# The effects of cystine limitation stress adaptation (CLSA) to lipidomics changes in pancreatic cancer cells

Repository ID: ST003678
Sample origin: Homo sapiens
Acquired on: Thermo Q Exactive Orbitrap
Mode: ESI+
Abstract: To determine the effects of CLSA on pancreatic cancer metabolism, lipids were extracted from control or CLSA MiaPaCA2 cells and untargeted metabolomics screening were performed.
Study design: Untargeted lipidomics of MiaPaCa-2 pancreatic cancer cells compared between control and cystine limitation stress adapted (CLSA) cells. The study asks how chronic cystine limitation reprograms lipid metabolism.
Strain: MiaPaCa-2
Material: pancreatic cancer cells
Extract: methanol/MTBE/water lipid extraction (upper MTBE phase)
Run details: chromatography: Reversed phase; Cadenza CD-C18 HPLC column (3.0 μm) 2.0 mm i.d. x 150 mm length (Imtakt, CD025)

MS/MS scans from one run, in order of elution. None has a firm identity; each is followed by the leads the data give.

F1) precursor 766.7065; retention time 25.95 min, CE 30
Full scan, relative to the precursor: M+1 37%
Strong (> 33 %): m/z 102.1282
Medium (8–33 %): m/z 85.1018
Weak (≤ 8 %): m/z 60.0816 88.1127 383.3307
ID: By mass alone: 102.1282 C6H16N+, 85.1018 C6H13+. No confident formula. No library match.

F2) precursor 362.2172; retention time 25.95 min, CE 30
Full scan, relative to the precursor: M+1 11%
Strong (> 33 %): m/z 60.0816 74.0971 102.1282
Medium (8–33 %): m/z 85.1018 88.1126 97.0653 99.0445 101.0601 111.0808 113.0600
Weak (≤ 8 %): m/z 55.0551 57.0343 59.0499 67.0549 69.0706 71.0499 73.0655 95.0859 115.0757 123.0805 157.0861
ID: Ion formula probably C17H32NO7+. Confidence 0.88.
Fragment ions: 157.0861 C8H13O3+ | 115.0757 C6H11O2+ | 113.0600 C6H9O2+ | 111.0808 C7H11O+ | 101.0601 C5H9O2+ | 99.0445 C5H7O2+ | 97.0653 C6H9O+ | 95.0859 C7H11+ | 85.1018 C6H13+ | 73.0655 C4H9O+ | 71.0499 C4H7O+ | 69.0706 C5H9+ | 67.0549 C5H7+ | 59.0499 C3H7O+ | 57.0343 C3H5O+ | 55.0551 C4H7+

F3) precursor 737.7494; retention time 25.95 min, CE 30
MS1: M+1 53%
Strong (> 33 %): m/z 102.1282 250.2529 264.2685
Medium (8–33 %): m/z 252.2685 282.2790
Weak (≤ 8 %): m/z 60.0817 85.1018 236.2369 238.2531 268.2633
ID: Tentatively the lipid Cer 47:1;O2 (C47H93NO3, [M+NH4]+). Confidence 0.62.
Fragment ions: 282.2790 C18H36NO+ | 268.2633 C17H34NO+ | 264.2685 C18H34N+ | 252.2685 C17H34N+ | 250.2529 C17H32N+ | 238.2531 C16H32N+ | 102.1282 C6H16N+

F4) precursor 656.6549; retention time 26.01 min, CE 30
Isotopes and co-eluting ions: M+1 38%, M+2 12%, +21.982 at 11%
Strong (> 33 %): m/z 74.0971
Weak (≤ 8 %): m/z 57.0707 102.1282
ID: Ion formula probably C41H86NO4+. Confidence 0.61.

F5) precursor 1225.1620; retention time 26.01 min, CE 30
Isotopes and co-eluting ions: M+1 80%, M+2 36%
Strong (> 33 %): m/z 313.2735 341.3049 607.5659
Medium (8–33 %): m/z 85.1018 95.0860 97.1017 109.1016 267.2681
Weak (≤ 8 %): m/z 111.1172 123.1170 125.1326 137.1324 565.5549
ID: By mass alone: 137.1324 C10H17+, 123.1170 C9H15+, 111.1172 C8H15+, 109.1016 C8H13+, 97.1017 C7H13+, 95.0860 C7H11+, 85.1018 C6H13+. No confident formula. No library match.

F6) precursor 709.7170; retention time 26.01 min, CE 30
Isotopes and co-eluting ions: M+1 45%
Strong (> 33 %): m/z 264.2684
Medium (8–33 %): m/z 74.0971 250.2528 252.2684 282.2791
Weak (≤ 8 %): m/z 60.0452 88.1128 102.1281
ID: Ion C45H93N2O3+, likely [M+NH4]+ of C45H89NO3; structure open. Confidence 0.82.
Fragment ions: 282.2791 C18H36NO+ | 264.2684 C18H34N+ | 252.2684 C17H34N+ | 250.2528 C17H32N+ | 102.1281 C6H16N+ | 88.1128 C5H14N+ | 74.0971 C4H12N+

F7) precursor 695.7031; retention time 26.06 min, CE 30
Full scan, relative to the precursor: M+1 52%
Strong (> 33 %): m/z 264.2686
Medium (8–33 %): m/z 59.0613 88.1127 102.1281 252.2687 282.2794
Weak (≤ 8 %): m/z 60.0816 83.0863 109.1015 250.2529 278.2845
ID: Likely the lipid Cer 44:1;O2 (C44H87NO3, [M+NH4]+). Confidence 0.77.
Fragment ions: 282.2794 C18H36NO+ | 264.2686 C18H34N+ | 252.2687 C17H34N+ | 250.2529 C17H32N+ | 102.1281 C6H16N+ | 88.1127 C5H14N+ | 59.0613 C2H7N2+

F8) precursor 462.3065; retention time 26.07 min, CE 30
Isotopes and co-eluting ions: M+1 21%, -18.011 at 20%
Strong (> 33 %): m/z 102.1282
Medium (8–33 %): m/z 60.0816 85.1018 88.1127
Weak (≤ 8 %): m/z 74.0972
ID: By mass alone: 102.1282 C6H16N+, 88.1127 C5H14N+, 85.1018 C6H13+, 74.0972 C4H12N+, 60.0816 C3H10N+. Formula candidates: C23H44NO8+ (95% of fragment height). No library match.

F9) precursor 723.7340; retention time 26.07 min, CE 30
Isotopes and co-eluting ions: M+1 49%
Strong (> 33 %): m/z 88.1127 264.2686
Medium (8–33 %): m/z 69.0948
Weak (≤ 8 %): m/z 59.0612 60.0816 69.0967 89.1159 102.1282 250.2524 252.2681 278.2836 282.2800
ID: Tentatively the lipid Cer 46:1;O2 (C46H91NO3, [M+NH4]+). Confidence 0.70.
Fragment ions: 282.2800 C18H36NO+ | 264.2686 C18H34N+ | 252.2681 C17H34N+ | 250.2524 C17H32N+ | 102.1282 C6H16N+ | 88.1127 C5H14N+ | 59.0612 C2H7N2+

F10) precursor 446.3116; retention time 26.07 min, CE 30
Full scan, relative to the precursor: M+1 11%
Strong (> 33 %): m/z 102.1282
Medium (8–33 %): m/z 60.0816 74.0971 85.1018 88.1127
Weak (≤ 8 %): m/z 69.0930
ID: Formula candidates: C23H44NO7+ (94% of fragment height). Under C23H44NO7+: assigned ions: 102.1282 C6H16N+, 88.1127 C5H14N+, 85.1018 C6H13+, 74.0971 C4H12N+, 60.0816 C3H10N+. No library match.

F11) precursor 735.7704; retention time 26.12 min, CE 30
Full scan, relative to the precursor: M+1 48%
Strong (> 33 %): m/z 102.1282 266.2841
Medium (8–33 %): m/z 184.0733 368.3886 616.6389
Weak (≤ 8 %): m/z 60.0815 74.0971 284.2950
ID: Formula candidates: C48H99N2O2+ (79% of fragment height). Under C48H99N2O2+: fragments: 368.3886 C24H50NO+, 284.2950 C18H38NO+, 266.2841 C18H36N+, 102.1282 C6H16N+. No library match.

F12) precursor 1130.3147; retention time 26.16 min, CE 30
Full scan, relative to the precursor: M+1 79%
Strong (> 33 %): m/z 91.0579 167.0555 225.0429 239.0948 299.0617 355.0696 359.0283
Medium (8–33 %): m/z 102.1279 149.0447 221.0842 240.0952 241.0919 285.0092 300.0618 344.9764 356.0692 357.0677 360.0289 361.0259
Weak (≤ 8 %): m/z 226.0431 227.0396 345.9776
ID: Likely siloxane background ion. Confidence 0.95.

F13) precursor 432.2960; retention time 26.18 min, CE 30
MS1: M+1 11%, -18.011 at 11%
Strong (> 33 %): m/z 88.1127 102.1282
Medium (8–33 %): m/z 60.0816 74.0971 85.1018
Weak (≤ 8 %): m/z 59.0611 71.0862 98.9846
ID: Ion formula probably C22H42NO7+. Confidence 0.50.
Fragment ions: 85.1018 C6H13+

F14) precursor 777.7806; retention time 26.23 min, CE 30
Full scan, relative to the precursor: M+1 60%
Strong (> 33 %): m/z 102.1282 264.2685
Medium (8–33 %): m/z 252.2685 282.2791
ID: Ion formula probably C50H101N2O3+. Confidence 0.61.
Fragment ions: 282.2791 C18H36NO+ | 264.2685 C18H34N+ | 252.2685 C17H34N+ | 102.1282 C6H16N+

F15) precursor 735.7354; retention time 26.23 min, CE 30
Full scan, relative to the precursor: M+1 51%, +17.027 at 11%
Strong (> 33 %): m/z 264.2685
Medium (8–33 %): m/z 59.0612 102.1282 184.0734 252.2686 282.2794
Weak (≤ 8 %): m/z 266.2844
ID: By mass alone: 102.1282 C6H16N+, 59.0612 C2H7N2+. Formula candidates: C47H95N2O3+ (91% of fragment height). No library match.

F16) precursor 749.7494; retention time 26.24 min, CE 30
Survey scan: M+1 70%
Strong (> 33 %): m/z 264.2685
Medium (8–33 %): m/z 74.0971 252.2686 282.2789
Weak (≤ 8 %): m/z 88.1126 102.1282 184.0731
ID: Ion formula probably C48H97N2O3+. Confidence 0.69.
Fragment ions: 282.2789 C18H36NO+ | 264.2685 C18H34N+ | 252.2686 C17H34N+ | 74.0971 C4H12N+

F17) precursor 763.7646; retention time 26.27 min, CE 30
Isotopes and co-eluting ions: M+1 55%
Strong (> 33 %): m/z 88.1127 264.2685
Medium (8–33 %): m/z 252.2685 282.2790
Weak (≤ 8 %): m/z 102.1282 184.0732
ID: Tentatively the lipid Cer 49:2;O2 (C49H95NO3, [M+NH4]+). Confidence 0.51.
Fragment ions: 282.2790 C18H36NO+ | 264.2685 C18H34N+ | 252.2685 C17H34N+ | 88.1127 C5H14N+

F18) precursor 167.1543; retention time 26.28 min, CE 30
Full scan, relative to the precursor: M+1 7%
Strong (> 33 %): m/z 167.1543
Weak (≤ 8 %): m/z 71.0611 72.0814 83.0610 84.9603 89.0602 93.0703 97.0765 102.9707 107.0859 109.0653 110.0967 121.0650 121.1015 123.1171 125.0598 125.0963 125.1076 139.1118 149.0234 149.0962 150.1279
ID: Ion formula probably C10H19N2+. Confidence 0.74.
Fragment ions: 167.1543 precursor | 150.1279 C10H16N+ | 125.1076 C7H13N2+ | 123.1171 C9H15+ | 121.1015 C9H13+ | 110.0967 C7H12N+ | 107.0859 C8H11+ | 97.0765 C5H9N2+ | 93.0703 C7H9+ | 83.0610 C4H7N2+ | 72.0814 C4H10N+ | 71.0611 C3H7N2+

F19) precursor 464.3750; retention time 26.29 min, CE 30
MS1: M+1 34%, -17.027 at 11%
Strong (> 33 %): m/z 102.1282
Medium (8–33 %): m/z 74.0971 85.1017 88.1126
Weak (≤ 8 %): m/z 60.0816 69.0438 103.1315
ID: Formula candidates: C28H50NO4+ (85% of fragment height). Under C28H50NO4+: fragments: 102.1282 C6H16N+, 88.1126 C5H14N+, 85.1017 C6H13+, 74.0971 C4H12N+, 60.0816 C3H10N+. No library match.

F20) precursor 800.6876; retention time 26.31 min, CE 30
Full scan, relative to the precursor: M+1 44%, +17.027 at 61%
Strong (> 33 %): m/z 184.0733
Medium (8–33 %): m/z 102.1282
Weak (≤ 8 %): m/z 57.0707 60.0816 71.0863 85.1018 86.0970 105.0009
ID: By mass alone: 102.1282 C6H16N+, 86.0970 C5H12N+. No confident formula. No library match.

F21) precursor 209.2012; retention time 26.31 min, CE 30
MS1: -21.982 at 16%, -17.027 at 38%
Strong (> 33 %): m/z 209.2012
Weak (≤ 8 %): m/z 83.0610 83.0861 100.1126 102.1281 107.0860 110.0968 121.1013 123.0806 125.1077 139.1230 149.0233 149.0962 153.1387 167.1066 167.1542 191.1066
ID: Ion formula probably C13H25N2+. Confidence 0.87.
Fragment ions: 209.2012 precursor | 167.1542 C10H19N2+ | 153.1387 C9H17N2+ | 139.1230 C8H15N2+ | 125.1077 C7H13N2+ | 121.1013 C9H13+ | 110.0968 C7H12N+ | 107.0860 C8H11+ | 102.1281 C6H16N+ | 100.1126 C6H14N+ | 83.0861 C6H11+ | 83.0610 C4H7N2+

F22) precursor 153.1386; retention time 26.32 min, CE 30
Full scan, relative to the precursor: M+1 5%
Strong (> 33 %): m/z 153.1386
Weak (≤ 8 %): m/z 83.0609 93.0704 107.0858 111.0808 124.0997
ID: Ion formula probably C9H17N2+. Confidence 0.81.
Fragment ions: 153.1386 precursor | 107.0858 C8H11+ | 93.0704 C7H9+ | 83.0609 C4H7N2+
